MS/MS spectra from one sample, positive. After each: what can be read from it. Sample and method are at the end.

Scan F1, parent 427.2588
strong (>30%): 175.086 [C10H11N2O+]
medium (5-30%): 427.260 [C25H35N2O4+ precursor] 399.265 [C24H35N2O3+ (loss of CO)] 302.210 [C19H28NO2+] 284.201 [C19H26NO+] 203.081 [C11H11N2O2+] 109.101 [C8H13+] 95.086 [C7H11+] 83.086 [C6H11+]
weak (<5%): 395.233 [C24H31N2O3+ (loss of CH4O)] 367.237 [C23H31N2O2+ (loss of C2H4O2)] 318.983 300.195 278.937 93.081 81.070 [C6H9+]
-> Tentative composition C25H35N2O4+. Eluted at 56.6 min.

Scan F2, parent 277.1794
strong (>30%): 277.179 [C17H25O3+ precursor] 235.168 [C15H23O2+ (loss of C2H2O)]
medium (5-30%): 260.172 57.071 [C4H9+]
weak (<5%): 219.136 [C14H19O2+ (loss of C3H6O)] 217.905 208.819 52.993
-> Ion C17H25O3+, likely [M+H]+ of C17H24O3; structure open. Eluted at 56.6 min.
Chance of each structure for C17H24O3 [M+H]+: (2,6-ditert-butyl-4-formylphenyl) acetate, CC(=O)Oc1c(C(C)(C)C)cc(C=O)cc1C(C)(C)C, p=0.21 | (2,4-ditert-butyl-6-formylphenyl) acetate, CC(=O)Oc1c(C=O)cc(C(C)(C)C)cc1C(C)(C)C, p=0.05 | (3,6-ditert-butyl-2-formylphenyl) acetate, CC(=O)Oc1c(C(C)(C)C)ccc(C(C)(C)C)c1C=O, p=0.03 | CC(=O)OC=C1C=C(C(C)(C)C)C(=O)C(C(C)(C)C)=C1, p=0.03 | something else, p=0.68

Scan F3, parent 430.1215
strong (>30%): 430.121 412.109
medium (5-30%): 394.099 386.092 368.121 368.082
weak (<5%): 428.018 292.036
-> Precursor loses H2O to 412.109. Eluted at 56.6 min.

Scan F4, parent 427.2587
strong (>30%): 302.211 [C19H28NO2+] 175.086 [C10H11N2O+]
medium (5-30%): 427.262 [C25H35N2O4+ precursor] 399.264 [C24H35N2O3+ (loss of CO)] 395.230 [C24H31N2O3+ (loss of CH4O)] 367.236 [C23H31N2O2+ (loss of C2H4O2)] 284.200 [C19H26NO+] 179.179 [C13H23+] 109.101 [C8H13+] 95.086 [C7H11+] 83.086 [C6H11+]
weak (<5%): 409.249 [C25H33N2O3+ (loss of H2O)] 300.196 [C19H26NO2+] 203.080 197.191 [C13H25O+] 106.016 81.070 [C6H9+] 66.964 62.952
-> Tentative composition C25H35N2O4+. Eluted at 56.6 min.

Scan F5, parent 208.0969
strong (>30%): 166.086 [C9H12NO2+ (loss of C2H2O)] 120.081 [C8H10N+ (loss of C3H4O3)]
medium (5-30%): 162.091 [C10H12NO+ (loss of CH2O2)]
weak (<5%): 148.075 136.076
-> [M+H]+ of C11H13NO3; best candidate, uncertain: N-acetylphenylalanine, CC(=O)NC(Cc1ccccc1)C(=O)O. Likely class: Carboxylic acids and derivatives. Eluted at 56.6 min.
Chance of each structure for C11H13NO3 [M+H]+: N-acetylphenylalanine, CC(=O)NC(Cc1ccccc1)C(=O)O, p=0.61 | something else, p=0.39

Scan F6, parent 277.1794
strong (>30%): 277.179 [C17H25O3+ precursor] 235.168 [C15H23O2+ (loss of C2H2O)]
medium (5-30%): 179.106 [C11H15O2+ (loss of C6H10O)] 57.071 [C4H9+]
weak (<5%): 260.171 149.820
-> Tentatively (2,6-ditert-butyl-4-formylphenyl) acetate, CC(=O)Oc1c(C(C)(C)C)cc(C=O)cc1C(C)(C)C or a related isomer (C17H24O3, [M+H]+). Eluted at 56.6 min.
Chance of each structure for C17H24O3 [M+H]+: (2,6-ditert-butyl-4-formylphenyl) acetate, CC(=O)Oc1c(C(C)(C)C)cc(C=O)cc1C(C)(C)C, p=0.21 | (2,4-ditert-butyl-6-formylphenyl) acetate, CC(=O)Oc1c(C=O)cc(C(C)(C)C)cc1C(C)(C)C, p=0.05 | (3,6-ditert-butyl-2-formylphenyl) acetate, CC(=O)Oc1c(C(C)(C)C)ccc(C(C)(C)C)c1C=O, p=0.03 | CC(=O)OC=C1C=C(C(C)(C)C)C(=O)C(C(C)(C)C)=C1, p=0.03 | something else, p=0.68

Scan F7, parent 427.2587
strong (>30%): 302.210 [C19H28NO2+] 284.199 [C19H26NO+] 175.086 [C10H11N2O+]
medium (5-30%): 427.259 [C25H35N2O4+ precursor] 399.261 [C24H35N2O3+ (loss of CO)] 395.232 [C24H31N2O3+ (loss of CH4O)] 367.240 302.241 197.190 [C13H25O+] 179.179 [C13H23+] 95.086 [C7H11+] 94.029 [C5H4NO+] 83.086 [C6H11+]
weak (<5%): 210.237 205.907 201.036 114.089 109.101 [C8H13+] 104.040 81.070 [C6H9+] 73.915 63.937 57.896
-> Tentative composition C25H35N2O4+. Eluted at 56.6 min.

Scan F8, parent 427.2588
strong (>30%): 302.210 [C19H28NO2+] 284.199 [C19H26NO+] 175.086 [C10H11N2O+]
medium (5-30%): 427.256 [C25H35N2O4+ precursor] 399.264 [C24H35N2O3+ (loss of CO)] 395.230 [C24H31N2O3+ (loss of CH4O)] 367.238 [C23H31N2O2+ (loss of C2H4O2)] 300.193 [C19H26NO2+] 95.086 [C7H11+] 94.029 [C5H4NO+] 83.086 [C6H11+]
-> Tentative composition C25H35N2O4+. Eluted at 56.7 min.

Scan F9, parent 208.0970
strong (>30%): 166.086 [C9H12NO2+ (loss of C2H2O)] 120.081 [C8H10N+ (loss of C3H4O3)]
medium (5-30%): 162.091 [C10H12NO+ (loss of CH2O2)]
weak (<5%): 190.122 148.076 136.075 [C8H10NO+ (loss of C3H4O2)] 84.960
-> [M+H]+ of C11H13NO3; best candidate, uncertain: N-acetylphenylalanine, CC(=O)NC(Cc1ccccc1)C(=O)O. Eluted at 56.7 min.
Chance of each structure for C11H13NO3 [M+H]+: N-acetylphenylalanine, CC(=O)NC(Cc1ccccc1)C(=O)O, p=0.61 | something else, p=0.39

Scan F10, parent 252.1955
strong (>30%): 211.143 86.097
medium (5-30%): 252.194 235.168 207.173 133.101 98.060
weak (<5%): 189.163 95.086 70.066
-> Ion formula C15H26NO2+; adduct and structure open. Some main peaks are unassigned, so the spectrum may be mixed. Eluted at 56.7 min.

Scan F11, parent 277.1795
strong (>30%): 277.179 [C17H25O3+ precursor] 235.168 [C15H23O2+ (loss of C2H2O)]
medium (5-30%): 179.105 [C11H15O2+ (loss of C6H10O)] 57.071 [C4H9+]
weak (<5%): 260.170 244.950 211.270 177.090
-> Tentatively (2,6-ditert-butyl-4-formylphenyl) acetate, CC(=O)Oc1c(C(C)(C)C)cc(C=O)cc1C(C)(C)C or a related isomer (C17H24O3, [M+H]+). Eluted at 56.7 min.
Chance of each structure for C17H24O3 [M+H]+: (2,6-ditert-butyl-4-formylphenyl) acetate, CC(=O)Oc1c(C(C)(C)C)cc(C=O)cc1C(C)(C)C, p=0.21 | (2,4-ditert-butyl-6-formylphenyl) acetate, CC(=O)Oc1c(C=O)cc(C(C)(C)C)cc1C(C)(C)C, p=0.05 | (3,6-ditert-butyl-2-formylphenyl) acetate, CC(=O)Oc1c(C(C)(C)C)ccc(C(C)(C)C)c1C=O, p=0.03 | CC(=O)OC=C1C=C(C(C)(C)C)C(=O)C(C(C)(C)C)=C1, p=0.03 | something else, p=0.68

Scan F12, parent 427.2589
strong (>30%): 302.210 [C19H28NO2+] 284.200 [C19H26NO+] 175.086 [C10H11N2O+]
medium (5-30%): 427.259 [C25H35N2O4+ precursor] 395.233 [C24H31N2O3+ (loss of CH4O)] 302.916 281.153 [C19H21O2+] 149.035 [C7H5N2O2+] 109.101 [C8H13+] 95.086 [C7H11+] 94.029 [C5H4NO+]
-> Ion C25H35N2O4+, likely [M+H]+ of C25H34N2O4; structure open. Eluted at 56.7 min.

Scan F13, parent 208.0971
strong (>30%): 120.081 [C8H10N+ (loss of C3H4O3)]
medium (5-30%): 166.086 [C9H12NO2+ (loss of C2H2O)] 162.091 [C10H12NO+ (loss of CH2O2)]
weak (<5%): 190.122 136.076 [C8H10NO+ (loss of C3H4O2)]
-> [M+H]+ of C11H13NO3; best candidate, uncertain: N-acetylphenylalanine, CC(=O)NC(Cc1ccccc1)C(=O)O. Likely class: Carboxylic acids and derivatives. Eluted at 56.7 min.
Chance of each structure for C11H13NO3 [M+H]+: N-acetylphenylalanine, CC(=O)NC(Cc1ccccc1)C(=O)O, p=0.61 | something else, p=0.39

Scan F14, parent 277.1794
strong (>30%): 277.179 [C17H25O3+ precursor] 235.168 [C15H23O2+ (loss of C2H2O)]
medium (5-30%): 57.071 [C4H9+]
weak (<5%): 212.248 147.948 103.920
-> Ion C17H25O3+, likely [M+H]+ of C17H24O3; structure open. Eluted at 56.7 min.
Chance of each structure for C17H24O3 [M+H]+: (2,6-ditert-butyl-4-formylphenyl) acetate, CC(=O)Oc1c(C(C)(C)C)cc(C=O)cc1C(C)(C)C, p=0.16 | (2,4-ditert-butyl-6-formylphenyl) acetate, CC(=O)Oc1c(C=O)cc(C(C)(C)C)cc1C(C)(C)C, p=0.09 | C=C(C)Cc1c(O)cc(C(C)(C)C)c(OC(C)=O)c1C, p=0.05 | something else, p=0.70

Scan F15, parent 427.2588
strong (>30%): 302.210 [C19H28NO2+] 284.200 [C19H26NO+] 175.086 [C10H11N2O+]
medium (5-30%): 427.258 [C25H35N2O4+ precursor] 409.245 [C25H33N2O3+ (loss of H2O)] 406.229 395.232 [C24H31N2O3+ (loss of CH4O)] 367.236 [C23H31N2O2+ (loss of C2H4O2)] 272.203 94.029 [C5H4NO+] 91.878
weak (<5%): 300.194 [C19H26NO2+] 236.249 229.142 [C12H21O4+] 203.081 [C11H11N2O2+] 195.064 178.049 [C9H8NO3+] 109.101 [C8H13+] 81.070 [C6H9+] 74.968
-> Ion C25H35N2O4+, likely [M+H]+ of C25H34N2O4; structure open. Eluted at 56.7 min.

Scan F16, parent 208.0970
strong (>30%): 166.086 [C9H12NO2+ (loss of C2H2O)] 120.081 [C8H10N+ (loss of C3H4O3)]
medium (5-30%): 162.091 [C10H12NO+ (loss of CH2O2)]
weak (<5%): 190.123 136.076 84.960
-> [M+H]+ of C11H13NO3; best candidate, uncertain: N-acetylphenylalanine, CC(=O)NC(Cc1ccccc1)C(=O)O. Likely class: Carboxylic acids and derivatives. Eluted at 56.7 min.
Chance of each structure for C11H13NO3 [M+H]+: N-acetylphenylalanine, CC(=O)NC(Cc1ccccc1)C(=O)O, p=0.61 | something else, p=0.39

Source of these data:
Organism or sample type: Streptomyces coelicolor
Instrument: Diones UltiMate 3000
Preparation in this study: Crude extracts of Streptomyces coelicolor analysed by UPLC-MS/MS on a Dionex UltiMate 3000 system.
Title: Streptomyces data August 2019
Keywords: Streptomyces
Accession: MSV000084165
